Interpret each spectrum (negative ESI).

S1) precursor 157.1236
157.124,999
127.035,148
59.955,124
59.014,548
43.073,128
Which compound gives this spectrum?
Likely formula C9H18O2 ([M-H]-, ion C9H17O2-). The spectrum may be mixed. Elutes at 1178 s. Collision energy 77.
Candidates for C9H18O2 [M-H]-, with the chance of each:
  28% Heptyl acetate, CCCCCCCOC(C)=O
  72% something else
Peak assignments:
  m/z 59.014 C2H3O2- loss of C7H14
  m/z 157.124 precursor

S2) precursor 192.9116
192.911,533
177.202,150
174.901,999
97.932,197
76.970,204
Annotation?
Reads as inorganic or metal-containing ion. A better scan would help confirm this. Elutes at 1178 s. Collision energy 77.

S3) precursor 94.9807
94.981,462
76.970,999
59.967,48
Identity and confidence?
Ion formula CH3O3S-; adduct and structure open. A better scan would help confirm this. Elutes at 1179 s. Collision energy 77.
Candidates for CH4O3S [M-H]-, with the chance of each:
  15% Methanesulfonic acid, CS(=O)(=O)O
  3% C=S(=O)(O)O
  82% something else
Peak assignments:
  m/z 76.970 CHO2S- loss of H2O
  m/z 94.981 precursor

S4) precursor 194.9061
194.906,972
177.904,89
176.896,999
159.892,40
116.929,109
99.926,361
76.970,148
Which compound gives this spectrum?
Reads as inorganic or metal-containing ion. Elutes at 1179 s. Collision energy 77.

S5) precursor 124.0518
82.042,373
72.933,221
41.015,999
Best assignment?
Likely formula C5H7N3O ([M-H]-, ion C5H6N3O-). The spectrum may be mixed. Elutes at 1179 s. Collision energy 77.
Candidates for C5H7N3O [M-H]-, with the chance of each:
  6% 1-(triazol-1-yl)propan-2-one, CC(=O)Cn1ccnn1
  4% N-(1H-pyrazol-3-yl)acetamide, CC(=O)Nc1cc[nH]n1
  90% something else
Peak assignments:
  m/z 82.042 C3H4N3- loss of C2H2O

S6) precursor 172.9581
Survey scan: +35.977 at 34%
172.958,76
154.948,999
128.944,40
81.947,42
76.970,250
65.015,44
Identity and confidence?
Reads as inorganic or metal-containing ion. A better scan would help confirm this. Elutes at 1180 s. Collision energy 77.

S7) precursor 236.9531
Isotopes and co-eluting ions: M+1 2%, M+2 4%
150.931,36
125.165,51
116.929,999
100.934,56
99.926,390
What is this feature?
Reads as inorganic or metal-containing ion. A better scan would help confirm this. Elutes at 1180 s. Collision energy 77.

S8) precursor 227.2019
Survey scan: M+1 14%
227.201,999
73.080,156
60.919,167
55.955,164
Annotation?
Ion formula C14H27O2-; adduct and structure open. Elutes at 1180 s. Collision energy 77.

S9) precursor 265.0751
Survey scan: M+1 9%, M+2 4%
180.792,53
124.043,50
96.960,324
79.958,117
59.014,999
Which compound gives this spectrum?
Likely formula C10H18O6S ([M-H]-, ion C10H17O6S-). A better scan would help confirm this. Elutes at 1180 s. Collision energy 77.
Peak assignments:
  m/z 59.014 C2H3O2-
  m/z 96.960 HO4S-

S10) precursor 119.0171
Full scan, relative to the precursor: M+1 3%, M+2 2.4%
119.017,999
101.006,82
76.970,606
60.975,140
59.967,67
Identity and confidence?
Best ion formula, uncertain: C4H7O2S-. Class: Sulfonyls. Elutes at 1180 s. Collision energy 77.
Peak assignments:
  m/z 60.975 CHOS- loss of C3H6O
  m/z 76.970 CHO2S- loss of C3H6
  m/z 101.006 C4H5OS- loss of H2O
  m/z 119.017 precursor

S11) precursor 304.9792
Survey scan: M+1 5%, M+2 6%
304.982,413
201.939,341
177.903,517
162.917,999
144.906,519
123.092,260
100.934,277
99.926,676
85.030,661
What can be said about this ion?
Reads as inorganic or metal-containing ion. Elutes at 1181 s. Collision energy 77.

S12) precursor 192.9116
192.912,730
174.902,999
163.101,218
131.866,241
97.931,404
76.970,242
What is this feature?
Reads as inorganic or metal-containing ion. Elutes at 1182 s. Collision energy 77.

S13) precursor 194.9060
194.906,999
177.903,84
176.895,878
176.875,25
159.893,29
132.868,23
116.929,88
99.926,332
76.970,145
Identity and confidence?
Reads as inorganic or metal-containing ion. Elutes at 1182 s. Collision energy 77.

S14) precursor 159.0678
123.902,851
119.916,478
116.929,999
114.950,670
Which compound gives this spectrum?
Ion formula C8H7N4-; adduct and structure open. A better scan would help confirm this. Some main peaks are unassigned, so the spectrum may be mixed. The spectrum may be mixed. Elutes at 1182 s. Collision energy 77.

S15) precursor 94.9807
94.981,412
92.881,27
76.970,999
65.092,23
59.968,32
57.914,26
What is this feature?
Ion formula CH3O3S-; adduct and structure open. A better scan would help confirm this. Elutes at 1183 s. Collision energy 77.
Candidates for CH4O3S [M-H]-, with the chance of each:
  5% C=S(=O)(O)O
  5% Methanesulfonic acid, CS(=O)(=O)O
  90% something else
Peak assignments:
  m/z 76.970 CHO2S- loss of H2O
  m/z 94.981 precursor

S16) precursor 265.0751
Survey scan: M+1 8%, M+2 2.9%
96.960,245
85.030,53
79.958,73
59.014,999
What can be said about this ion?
Ion formula C10H17O6S-; adduct and structure open. A better scan would help confirm this. Elutes at 1183 s. Collision energy 77.
Peak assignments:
  m/z 59.014 C2H3O2-
  m/z 85.030 C4H5O2-
  m/z 96.960 HO4S-

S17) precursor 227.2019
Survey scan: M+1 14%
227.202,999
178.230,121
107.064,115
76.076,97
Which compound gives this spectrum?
Ion formula C14H27O2-; adduct and structure open. Elutes at 1184 s. Collision energy 77.

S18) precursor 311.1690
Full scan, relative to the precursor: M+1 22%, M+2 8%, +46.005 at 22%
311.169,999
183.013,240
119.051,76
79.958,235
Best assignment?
Likely C11-LAS, CCCCCCC(CCCC)c1ccc(S(=O)(=O)O)cc1 or a close isomer (C17H28O3S, [M-H]-). Elutes at 1184 s. Collision energy 77.
Candidates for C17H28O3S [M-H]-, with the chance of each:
  10% 4-undecan-3-ylbenzenesulfonic acid, CCCCCCCCC(CC)c1ccc(S(=O)(=O)O)cc1
  7% C11-LAS, CCCCCCC(CCCC)c1ccc(S(=O)(=O)O)cc1
  5% 4-undecan-6-ylbenzenesulfonic acid, CCCCCC(CCCCC)c1ccc(S(=O)(=O)O)cc1
  4% 4-undecan-2-ylbenzenesulfonic acid, CCCCCCCCCC(C)c1ccc(S(=O)(=O)O)cc1
  74% something else
Peak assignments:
  m/z 119.051 C8H7O-
  m/z 183.013 C8H7O3S-
  m/z 311.169 precursor

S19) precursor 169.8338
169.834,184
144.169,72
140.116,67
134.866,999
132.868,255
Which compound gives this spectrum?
Reads as inorganic or metal-containing ion. Elutes at 1184 s. Collision energy 77.

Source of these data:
Species: Escherichia coli
MS platform: Thermo Orbitrap Exploris 240
Dose: 4x MIC
Material: bacterial cell pellet
Strain: clinical isolate
Time: 0 h
Title: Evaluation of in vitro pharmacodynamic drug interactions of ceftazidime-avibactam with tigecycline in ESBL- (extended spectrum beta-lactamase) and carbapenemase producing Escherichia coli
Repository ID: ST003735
